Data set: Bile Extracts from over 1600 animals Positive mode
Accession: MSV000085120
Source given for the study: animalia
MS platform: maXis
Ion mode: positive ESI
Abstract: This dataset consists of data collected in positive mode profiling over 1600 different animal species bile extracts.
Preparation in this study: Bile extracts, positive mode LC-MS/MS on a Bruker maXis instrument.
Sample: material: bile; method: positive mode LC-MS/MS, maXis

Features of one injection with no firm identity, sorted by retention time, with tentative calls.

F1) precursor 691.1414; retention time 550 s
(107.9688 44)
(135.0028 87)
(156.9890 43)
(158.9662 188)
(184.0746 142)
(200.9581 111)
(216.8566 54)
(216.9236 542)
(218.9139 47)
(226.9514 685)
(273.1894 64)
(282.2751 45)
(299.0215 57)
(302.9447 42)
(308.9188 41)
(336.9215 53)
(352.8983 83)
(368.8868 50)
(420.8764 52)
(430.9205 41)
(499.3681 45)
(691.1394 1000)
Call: Reads as inorganic or metal-containing ion.

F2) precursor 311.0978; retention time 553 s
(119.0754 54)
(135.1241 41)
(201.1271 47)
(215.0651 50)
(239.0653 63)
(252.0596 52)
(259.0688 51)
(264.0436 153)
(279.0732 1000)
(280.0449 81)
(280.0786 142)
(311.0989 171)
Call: Tentatively COC(=O)c1cccnc1Nc1cccc(C(F)(F)F)c1C (C15H13F3N2O2, [M+H]+).
Fragment ions: m/z 215.0651 C14H9F2+ (loss of CH5FN2O2); m/z 279.0732 C14H10F3N2O+ (loss of CH4O); m/z 311.0989 precursor
Structure candidates for C15H13F3N2O2 [M+H]+, most likely first: COC(=O)c1cccnc1Nc1cccc(C(F)(F)F)c1C (0.66); not listed (0.34)

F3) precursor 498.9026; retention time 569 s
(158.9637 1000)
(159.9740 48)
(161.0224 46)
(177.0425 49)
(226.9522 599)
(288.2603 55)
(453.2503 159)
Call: Reads as inorganic or metal-containing ion.

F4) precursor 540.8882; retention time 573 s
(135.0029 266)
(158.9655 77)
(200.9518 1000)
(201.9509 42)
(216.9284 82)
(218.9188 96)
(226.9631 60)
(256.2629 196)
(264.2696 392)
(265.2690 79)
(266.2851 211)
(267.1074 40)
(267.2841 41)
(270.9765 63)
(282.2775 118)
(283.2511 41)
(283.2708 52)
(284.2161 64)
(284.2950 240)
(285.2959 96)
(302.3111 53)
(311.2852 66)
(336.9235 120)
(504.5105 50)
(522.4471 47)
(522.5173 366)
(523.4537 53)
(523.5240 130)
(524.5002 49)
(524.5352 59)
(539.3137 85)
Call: Reads as inorganic or metal-containing ion. This scan alone may not settle the call.

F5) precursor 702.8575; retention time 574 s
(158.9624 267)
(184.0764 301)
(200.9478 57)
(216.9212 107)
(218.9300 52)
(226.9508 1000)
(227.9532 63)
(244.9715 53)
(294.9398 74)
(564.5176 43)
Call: Likely salt cluster ion: C7H14O21P2Na9+. This scan alone may not settle the call.

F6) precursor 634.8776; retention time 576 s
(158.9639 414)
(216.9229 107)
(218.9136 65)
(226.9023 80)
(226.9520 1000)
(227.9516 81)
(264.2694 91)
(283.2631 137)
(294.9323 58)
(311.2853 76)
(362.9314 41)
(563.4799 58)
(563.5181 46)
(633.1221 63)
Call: Reads as inorganic or metal-containing ion.

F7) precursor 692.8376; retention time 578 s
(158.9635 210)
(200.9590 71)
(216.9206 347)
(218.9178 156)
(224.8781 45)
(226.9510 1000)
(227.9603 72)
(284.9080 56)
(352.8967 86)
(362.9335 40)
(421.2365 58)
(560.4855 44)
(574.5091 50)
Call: Reads as inorganic or metal-containing ion.

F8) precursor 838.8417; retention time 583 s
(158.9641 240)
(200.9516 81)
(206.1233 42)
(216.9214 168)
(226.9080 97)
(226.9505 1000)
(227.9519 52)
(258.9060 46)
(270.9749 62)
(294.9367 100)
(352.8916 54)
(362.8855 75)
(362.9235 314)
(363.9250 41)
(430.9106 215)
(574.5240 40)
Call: Likely salt cluster ion: C12H8O20F6Na11+.
